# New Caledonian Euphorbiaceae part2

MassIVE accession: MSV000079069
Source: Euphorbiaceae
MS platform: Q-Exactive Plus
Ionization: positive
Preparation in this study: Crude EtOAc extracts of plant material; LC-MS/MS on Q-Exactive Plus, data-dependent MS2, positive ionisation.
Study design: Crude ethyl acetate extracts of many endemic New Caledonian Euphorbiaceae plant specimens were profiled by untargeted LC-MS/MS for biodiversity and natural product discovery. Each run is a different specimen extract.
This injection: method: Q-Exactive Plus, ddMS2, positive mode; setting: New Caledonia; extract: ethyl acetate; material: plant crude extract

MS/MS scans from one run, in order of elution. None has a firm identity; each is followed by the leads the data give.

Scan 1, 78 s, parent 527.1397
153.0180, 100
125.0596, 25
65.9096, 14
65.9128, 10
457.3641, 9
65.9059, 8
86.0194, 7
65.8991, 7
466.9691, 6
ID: Low-mass fragments fit 125.0596 C7H9O2+. No confident formula. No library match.

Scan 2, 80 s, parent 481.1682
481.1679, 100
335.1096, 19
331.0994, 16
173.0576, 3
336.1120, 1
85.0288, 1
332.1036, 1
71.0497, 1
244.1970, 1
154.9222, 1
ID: Low-mass fragments fit 85.0288 C4H5O2+, 71.0497 C4H7O+. No confident formula. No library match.

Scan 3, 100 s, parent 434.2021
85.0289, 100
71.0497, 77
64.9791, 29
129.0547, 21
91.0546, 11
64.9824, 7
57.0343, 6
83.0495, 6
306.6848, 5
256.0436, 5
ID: Low-mass fragments fit 129.0547 C6H9O3+, 91.0546 C7H7+, 85.0289 C4H5O2+, 83.0495 C5H7O+, 71.0497 C4H7O+. No confident formula. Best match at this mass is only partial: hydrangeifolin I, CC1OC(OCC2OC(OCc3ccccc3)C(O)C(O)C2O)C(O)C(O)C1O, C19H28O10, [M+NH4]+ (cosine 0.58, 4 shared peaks).

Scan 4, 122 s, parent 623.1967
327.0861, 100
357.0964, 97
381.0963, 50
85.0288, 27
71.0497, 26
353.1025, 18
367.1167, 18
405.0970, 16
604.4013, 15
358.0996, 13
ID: Low-mass fragments fit 85.0288 C4H5O2+, 71.0497 C4H7O+. No confident formula. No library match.

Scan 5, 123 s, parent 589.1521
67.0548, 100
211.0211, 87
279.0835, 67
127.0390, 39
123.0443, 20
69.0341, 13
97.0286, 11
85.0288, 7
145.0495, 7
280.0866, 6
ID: Low-mass fragments fit 127.0390 C6H7O3+, 123.0443 C7H7O2+, 97.0286 C5H5O2+, 85.0288 C4H5O2+, 69.0341 C4H5O+, 67.0548 C5H7+. No confident formula. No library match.

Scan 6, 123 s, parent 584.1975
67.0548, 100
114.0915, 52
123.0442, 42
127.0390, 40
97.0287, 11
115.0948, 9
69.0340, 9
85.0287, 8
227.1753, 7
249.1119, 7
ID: Low-mass fragments fit 127.0390 C6H7O3+, 123.0442 C7H7O2+, 114.0915 C6H12NO+, 97.0287 C5H5O2+, 85.0287 C4H5O2+, 69.0340 C4H5O+, 67.0548 C5H7+. No confident formula. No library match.

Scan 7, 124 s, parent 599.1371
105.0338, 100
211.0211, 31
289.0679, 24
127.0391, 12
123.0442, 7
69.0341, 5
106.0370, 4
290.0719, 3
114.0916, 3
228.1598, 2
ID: Low-mass fragments fit 127.0391 C6H7O3+, 123.0442 C7H7O2+. No confident formula. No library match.

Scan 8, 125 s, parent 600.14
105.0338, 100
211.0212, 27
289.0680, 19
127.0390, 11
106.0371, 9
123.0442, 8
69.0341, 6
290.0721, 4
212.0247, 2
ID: Ion C27H28NaO14+, likely [M+Na]+ of C27H28O14; structure open. Likely class: Organooxygen compounds. The selected precursor is its M+1 isotope peak.
